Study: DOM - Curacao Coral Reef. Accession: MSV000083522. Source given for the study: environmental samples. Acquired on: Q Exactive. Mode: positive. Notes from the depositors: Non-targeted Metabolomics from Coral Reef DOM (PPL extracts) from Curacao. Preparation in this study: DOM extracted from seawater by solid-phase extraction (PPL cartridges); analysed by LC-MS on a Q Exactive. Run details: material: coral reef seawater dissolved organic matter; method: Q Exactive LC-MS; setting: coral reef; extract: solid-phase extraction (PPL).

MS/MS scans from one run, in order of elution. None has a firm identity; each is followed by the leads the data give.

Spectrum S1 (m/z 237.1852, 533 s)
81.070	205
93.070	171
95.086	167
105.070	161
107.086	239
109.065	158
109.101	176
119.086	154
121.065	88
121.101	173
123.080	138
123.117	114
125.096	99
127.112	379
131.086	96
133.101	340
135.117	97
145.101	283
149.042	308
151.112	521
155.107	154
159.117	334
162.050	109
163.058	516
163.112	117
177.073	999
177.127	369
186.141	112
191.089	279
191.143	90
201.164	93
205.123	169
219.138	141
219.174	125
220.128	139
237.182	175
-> Ion C15H25O2+, likely [M+H]+ of C15H24O2; structure open. (p = 0.93).
Peaks:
81.070: C6H9+
93.070: C7H9+
95.086: C7H11+
105.070: C8H9+
107.086: C8H11+
109.065: C7H9O+
109.101: C8H13+
119.086: C9H11+
121.065: C8H9O+
121.101: C9H13+
123.080: C8H11O+
123.117: C9H15+
125.096: C8H13O+
127.112: C8H15O+
133.101: C10H13+
135.117: C10H15+
151.112: C10H15O+ (loss of C5H10O)
155.107: C9H15O2+ (loss of C6H10)
159.117: C12H15+ (loss of C3H10O2)
163.112: C11H15O+ (loss of C4H10O)
177.127: C12H17O+ (loss of C3H8O)
186.141: C14H18+•
191.143: C13H19O+ (loss of C2H6O)
201.164: C15H21+ (loss of 2 H2O)
219.174: C15H23O+ (loss of H2O)
237.182: C15H25O2+ precursor

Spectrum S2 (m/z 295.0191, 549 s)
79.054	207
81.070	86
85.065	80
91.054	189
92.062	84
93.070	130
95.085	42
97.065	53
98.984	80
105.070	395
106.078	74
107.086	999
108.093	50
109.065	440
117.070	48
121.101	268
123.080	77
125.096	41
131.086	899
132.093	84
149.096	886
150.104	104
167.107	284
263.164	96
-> By mass alone: 93.070 C7H9+, 91.054 C7H7+, 85.065 C5H9O+, 81.070 C6H9+, 79.054 C6H7+. Commonly read as 91.054 (benzyl or tropylium), though other structures fit. Formula: undetermined. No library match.

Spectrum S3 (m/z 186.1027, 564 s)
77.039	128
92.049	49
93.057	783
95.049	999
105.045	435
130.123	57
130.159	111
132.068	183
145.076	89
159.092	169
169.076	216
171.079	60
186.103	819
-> Ion C11H12N3+, likely [M+H]+ of C11H11N3; structure open. (p = 0.88).
Peaks:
77.039: C6H5+
92.049: C6H6N+ (loss of C5H6N2)
93.057: C6H7N+•
105.045: C6H5N2+ (loss of C5H7N)
132.068: C8H8N2+•
145.076: C9H9N2+ (loss of C2H3N)
159.092: C10H11N2+ (loss of HCN)
169.076: C11H9N2+ (loss of NH3)
186.103: C11H12N3+ precursor

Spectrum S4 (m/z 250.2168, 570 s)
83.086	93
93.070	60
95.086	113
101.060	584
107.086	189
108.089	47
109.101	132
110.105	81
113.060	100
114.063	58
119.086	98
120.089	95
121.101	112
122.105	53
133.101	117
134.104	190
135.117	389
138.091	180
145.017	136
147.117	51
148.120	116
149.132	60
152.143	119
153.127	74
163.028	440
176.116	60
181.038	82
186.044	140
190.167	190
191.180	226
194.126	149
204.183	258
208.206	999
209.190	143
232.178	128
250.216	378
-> Tentative composition C16H28NO+. (p = 0.81).
Structure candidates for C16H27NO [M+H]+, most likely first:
0.09 theonellin formamide, CC(=CC=CC(C)C)C1CCC(C)(NC=O)CC1
0.07 C=C(C)C1CCCC2(C)CCCC(C)(NC=O)C12
0.06 1-formamido-abeo-pupukeanane, CC(C)C1CC2(C)C3CCC(C)(NC=O)C2CC13
0.78 other
Peaks:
83.086: C6H11+
93.070: C7H9+
95.086: C7H11+
107.086: C8H11+
109.101: C8H13+
119.086: C9H11+
121.101: C9H13+
133.101: C10H13+
135.117: C10H15+
138.091: C8H12NO+
147.117: C11H15+
149.132: C11H17+
152.143: C10H18N+ (loss of C6H10O)
153.127: C10H17O+ (loss of C6H11N)
191.180: C14H23+ (loss of C2H5NO)
208.206: C14H26N+ (loss of C2H2O)
209.190: C14H25O+ (loss of C2H3N)
250.216: C16H28NO+ precursor

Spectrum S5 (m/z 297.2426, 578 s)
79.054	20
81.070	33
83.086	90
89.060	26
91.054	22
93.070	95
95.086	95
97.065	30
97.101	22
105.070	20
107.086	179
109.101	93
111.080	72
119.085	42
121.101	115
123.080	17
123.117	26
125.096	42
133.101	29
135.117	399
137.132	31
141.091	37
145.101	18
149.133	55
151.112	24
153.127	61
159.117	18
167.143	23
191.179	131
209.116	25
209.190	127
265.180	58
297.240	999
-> Formula candidates: C18H33O3+ (96% of fragment height). Under C18H33O3+: main product ions: 209.190 C14H25O+, 191.179 C14H23+, 167.143 C11H19O+, 159.117 C12H15+, 153.127 C10H17O+, 151.112 C10H15O+, 149.133 C11H17+, 145.101 C11H13+, 141.091 C8H13O2+, 137.132 C10H17+, 135.117 C10H15+, 133.101 C10H13+, 125.096 C8H13O+, 123.117 C9H15+, 123.080 C8H11O+, 121.101 C9H13+, 119.085 C9H11+, 111.080 C7H11O+, 109.101 C8H13+, 107.086 C8H11+, 105.070 C8H9+, 97.101 C7H13+, 97.065 C6H9O+, 95.086 C7H11+, 93.070 C7H9+, 91.054 C7H7+, 83.086 C6H11+, 81.070 C6H9+, 79.054 C6H7+. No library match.

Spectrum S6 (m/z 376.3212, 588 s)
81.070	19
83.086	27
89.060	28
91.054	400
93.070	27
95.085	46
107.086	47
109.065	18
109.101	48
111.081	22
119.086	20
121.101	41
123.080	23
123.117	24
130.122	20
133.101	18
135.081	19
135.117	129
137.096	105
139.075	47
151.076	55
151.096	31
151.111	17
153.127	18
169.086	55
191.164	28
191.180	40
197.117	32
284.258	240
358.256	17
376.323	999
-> Ion C24H42NO2+, likely [M]+ of C24H42NO2; structure open. (p = 0.87).
Peaks:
81.070: C6H9+
83.086: C6H11+
91.054: C7H7+
93.070: C7H9+
95.085: C7H11+
107.086: C8H11+
109.065: C7H9O+
109.101: C8H13+
111.081: C7H11O+
119.086: C9H11+
121.101: C9H13+
123.080: C8H11O+
123.117: C9H15+
130.122: C7H16NO+
133.101: C10H13+
135.081: C9H11O+
135.117: C10H15+
137.096: C9H13O+
139.075: C8H11O2+
151.076: C9H11O2+
151.111: C10H15O+
153.127: C10H17O+
191.180: C14H23+
284.258: C17H34NO2+ (loss of C7H8)
376.323: C24H42NO2+ precursor

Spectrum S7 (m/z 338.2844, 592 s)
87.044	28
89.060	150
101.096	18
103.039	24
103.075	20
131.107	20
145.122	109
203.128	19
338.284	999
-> By mass alone: 131.107 C7H15O2+, 103.075 C5H11O2+, 103.039 C4H7O3+, 101.096 C6H13O+, 89.060 C4H9O2+, 87.044 C4H7O2+. Commonly read as 89.060 (polyethylene glycol unit), though other structures fit. Formula: undetermined. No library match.

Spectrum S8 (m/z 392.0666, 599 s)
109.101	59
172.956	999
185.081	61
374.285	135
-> Formula candidates: C14H20NO8P2+ (84% of fragment height); C15H20ClNO7P+ (84% of fragment height). Under C14H20NO8P2+: peaks explained: 185.081 C9H13O4+, 172.956 C5H3O3P2+, 109.101 C8H13+. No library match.

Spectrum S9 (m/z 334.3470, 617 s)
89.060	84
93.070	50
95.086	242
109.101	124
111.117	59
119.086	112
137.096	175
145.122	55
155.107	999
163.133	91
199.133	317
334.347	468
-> The ion is C23H44N+. This scan alone may not settle the call. Some main peaks are unassigned, so the spectrum may be mixed.

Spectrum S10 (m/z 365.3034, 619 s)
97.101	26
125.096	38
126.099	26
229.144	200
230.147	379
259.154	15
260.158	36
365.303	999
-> By mass alone: 125.096 C8H13O+, 97.101 C7H13+. Formula: undetermined. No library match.

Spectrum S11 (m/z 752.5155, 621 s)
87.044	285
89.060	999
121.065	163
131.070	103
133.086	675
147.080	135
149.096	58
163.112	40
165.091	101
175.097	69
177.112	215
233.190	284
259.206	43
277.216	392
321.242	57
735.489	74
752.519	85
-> [M+NH4]+ of C38H70O13; best candidate, uncertain: CC(C)(C)CC(C)(C)c1ccc(OCCOCCOCCOCCOCCOCCOCCOCCOCCOCCOCCOCCO)cc1. Class: Benzene and substituted derivatives. (p = 0.59).
Structure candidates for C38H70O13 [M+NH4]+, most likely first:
0.59 CC(C)(C)CC(C)(C)c1ccc(OCCOCCOCCOCCOCCOCCOCCOCCOCCOCCOCCOCCO)cc1
0.08 CCCCCCCCc1ccc(OCCOCCOCCOCCOCCOCCOCCOCCOCCOCCOCCOCCO)cc1
0.33 other
Peaks:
87.044: C4H7O2+
89.060: C4H9O2+
121.065: C8H9O+
131.070: C6H11O3+
133.086: C6H13O3+
147.080: C10H11O+
149.096: C10H13O+
163.112: C11H15O+
165.091: C10H13O2+
175.097: C8H15O4+
177.112: C8H17O4+
233.190: C16H25O+
259.206: C18H27O+
277.216: C18H29O2+
321.242: C20H33O3+
735.489: C38H71O13+ (loss of NH3)
752.519: C38H74NO13+ precursor

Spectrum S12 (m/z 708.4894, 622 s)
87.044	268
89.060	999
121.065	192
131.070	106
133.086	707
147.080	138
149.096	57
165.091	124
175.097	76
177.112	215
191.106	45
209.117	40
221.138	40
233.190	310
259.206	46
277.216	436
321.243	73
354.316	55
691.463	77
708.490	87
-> [M+NH4]+ of C36H66O12; best candidate, uncertain: Octoxynol-11, CC(C)(C)CC(C)(C)c1ccc(OCCOCCOCCOCCOCCOCCOCCOCCOCCOCCOCCO)cc1. (p = 0.58).
Structure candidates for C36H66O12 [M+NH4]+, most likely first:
0.58 Octoxynol-11, CC(C)(C)CC(C)(C)c1ccc(OCCOCCOCCOCCOCCOCCOCCOCCOCCOCCOCCO)cc1
0.08 CCCCCCCCc1ccc(OCCOCCOCCOCCOCCOCCOCCOCCOCCOCCOCCO)cc1
0.34 other
Peaks:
87.044: C4H7O2+
89.060: C4H9O2+
121.065: C8H9O+
131.070: C6H11O3+
133.086: C6H13O3+
147.080: C10H11O+
149.096: C10H13O+
165.091: C10H13O2+
175.097: C8H15O4+
177.112: C8H17O4+
191.106: C12H15O2+
209.117: C12H17O3+
221.138: C10H21O5+
233.190: C16H25O+
259.206: C18H27O+
277.216: C18H29O2+
321.243: C20H33O3+
354.316: C25H40N+
691.463: C36H67O12+ (loss of NH3)
708.490: C36H70NO12+ precursor

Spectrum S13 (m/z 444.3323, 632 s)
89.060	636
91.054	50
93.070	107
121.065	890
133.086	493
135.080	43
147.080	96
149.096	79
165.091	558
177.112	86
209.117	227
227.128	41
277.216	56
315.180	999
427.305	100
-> [M+NH4]+ of C24H42O6, probably CC(C)(C)CC(C)(C)c1ccc(OCCOCCOCCOCCOCCO)cc1. Class: Benzene and substituted derivatives. (p = 0.76).
Structure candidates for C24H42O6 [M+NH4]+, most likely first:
0.76 CC(C)(C)CC(C)(C)c1ccc(OCCOCCOCCOCCOCCO)cc1
0.24 other
Peaks:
91.054: C7H7+
93.070: C7H9+
121.065: C8H9O+
135.080: C9H11O+
147.080: C10H11O+
149.096: C10H13O+
165.091: C10H13O2+
209.117: C12H17O3+
227.128: C12H19O4+
315.180: C16H27O6+
427.305: C24H43O6+ (loss of NH3)

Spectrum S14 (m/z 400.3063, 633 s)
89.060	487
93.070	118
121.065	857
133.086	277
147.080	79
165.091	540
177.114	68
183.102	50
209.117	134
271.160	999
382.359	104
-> The ion is C22H42NO5+. Class: Benzene and substituted derivatives. (p = 1.00).
Peaks:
93.070: C7H9+
121.065: C8H9O+
147.080: C10H11O+
165.091: C10H13O2+
183.102: C10H15O3+
209.117: C12H17O3+

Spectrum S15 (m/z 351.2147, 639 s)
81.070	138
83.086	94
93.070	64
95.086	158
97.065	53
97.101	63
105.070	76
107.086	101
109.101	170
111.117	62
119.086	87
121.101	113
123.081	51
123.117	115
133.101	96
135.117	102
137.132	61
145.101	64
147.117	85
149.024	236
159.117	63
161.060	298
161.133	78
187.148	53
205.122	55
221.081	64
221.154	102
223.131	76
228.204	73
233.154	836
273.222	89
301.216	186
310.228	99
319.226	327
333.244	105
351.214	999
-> Tentative composition C18H32NaO5+. Another ion of the same compound would help confirm this. (p = 0.80).
Peaks:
81.070: C6H9+
83.086: C6H11+
93.070: C7H9+
95.086: C7H11+
97.065: C6H9O+
97.101: C7H13+
105.070: C8H9+
107.086: C8H11+
109.101: C8H13+
111.117: C8H15+
119.086: C9H11+
121.101: C9H13+
123.081: C8H11O+
123.117: C9H15+
133.101: C10H13+
135.117: C10H15+
137.132: C10H17+
145.101: C11H13+
147.117: C11H15+
159.117: C12H15+
161.060: C10H9O2+
161.133: C12H17+
187.148: C14H19+
221.154: C14H21O2+
223.131: C11H20NaO3+
233.154: C15H21O2+
351.214: C18H32NaO5+ precursor
